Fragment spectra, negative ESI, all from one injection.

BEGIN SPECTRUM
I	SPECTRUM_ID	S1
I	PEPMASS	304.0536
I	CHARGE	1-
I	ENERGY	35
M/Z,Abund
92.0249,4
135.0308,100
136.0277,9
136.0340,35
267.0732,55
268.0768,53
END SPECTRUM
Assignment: C10H12ClN4O5-; most likely C10H13ClN4O5 as [M-H]-. No structure assigned. The selected precursor is its M+1 isotope peak. (p = 0.90). tR 190 s.

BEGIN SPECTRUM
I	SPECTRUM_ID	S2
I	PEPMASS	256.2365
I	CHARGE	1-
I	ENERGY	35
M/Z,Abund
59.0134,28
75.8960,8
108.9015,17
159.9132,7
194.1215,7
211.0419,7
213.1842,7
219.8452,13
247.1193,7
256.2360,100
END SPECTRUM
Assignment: Ion formula C16H31O2-; adduct and structure open. The selected precursor is its M+1 isotope peak. tR 191 s.

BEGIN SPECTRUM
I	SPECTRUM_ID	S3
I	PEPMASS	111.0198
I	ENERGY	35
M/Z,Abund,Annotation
67.0298,100,C3H3N2- (CO2 lost)
68.0331,12,
72.9271,7,
78.9749,7,
111.0194,23,C4H3N2O2- precursor
END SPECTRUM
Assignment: Best ion formula, uncertain: C4H3N2O2-. (p = 0.68) The spectrum may be mixed. tR 192 s.

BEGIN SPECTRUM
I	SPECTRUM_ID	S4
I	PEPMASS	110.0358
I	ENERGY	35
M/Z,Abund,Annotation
67.0298,100,C3H3N2- (HNCO lost)
110.0356,39,C4H4N3O- precursor
END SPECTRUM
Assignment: Best ion formula, uncertain: C4H4N3O-. (p = 0.63). tR 191 s.

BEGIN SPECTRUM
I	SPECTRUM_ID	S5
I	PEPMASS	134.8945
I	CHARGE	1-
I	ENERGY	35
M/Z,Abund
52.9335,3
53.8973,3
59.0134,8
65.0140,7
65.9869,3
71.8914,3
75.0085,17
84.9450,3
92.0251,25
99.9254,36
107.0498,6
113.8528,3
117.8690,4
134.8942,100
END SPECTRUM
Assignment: No confident formula. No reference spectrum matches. tR 190 s.

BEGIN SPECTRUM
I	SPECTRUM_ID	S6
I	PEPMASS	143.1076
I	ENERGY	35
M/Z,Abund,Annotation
59.0135,100,C2H3O2- (C6H12 lost)
143.1073,54,C8H15O2- precursor
END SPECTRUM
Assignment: C8H15O2-; most likely C8H16O2 as [M-H]-. No structure assigned. (p = 0.74). tR 191 s.
Candidates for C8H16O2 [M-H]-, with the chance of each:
Hexyl acetate, CCCCCCOC(C)=O 0.25
something else 0.75

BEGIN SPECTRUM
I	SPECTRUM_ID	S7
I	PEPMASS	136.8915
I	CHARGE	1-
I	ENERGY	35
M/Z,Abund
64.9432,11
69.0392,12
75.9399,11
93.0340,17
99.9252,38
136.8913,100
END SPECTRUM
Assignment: Likely inorganic or metal-containing ion. (p = 0.65). tR 190 s.

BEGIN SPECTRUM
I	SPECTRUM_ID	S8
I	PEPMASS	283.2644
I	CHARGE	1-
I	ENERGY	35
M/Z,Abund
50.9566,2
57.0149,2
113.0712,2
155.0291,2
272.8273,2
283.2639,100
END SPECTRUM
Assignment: Best ion formula, uncertain: C18H35O2-. A better scan would help confirm this. tR 190 s.

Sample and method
Source: Vibrio cholerae
MS platform: Thermo Fusion Orbitrap
Sample: material: bacterial cells; method: hilic neg; strain: N16961 background; sample source: Bacterial origin; factor: mutanat
Project: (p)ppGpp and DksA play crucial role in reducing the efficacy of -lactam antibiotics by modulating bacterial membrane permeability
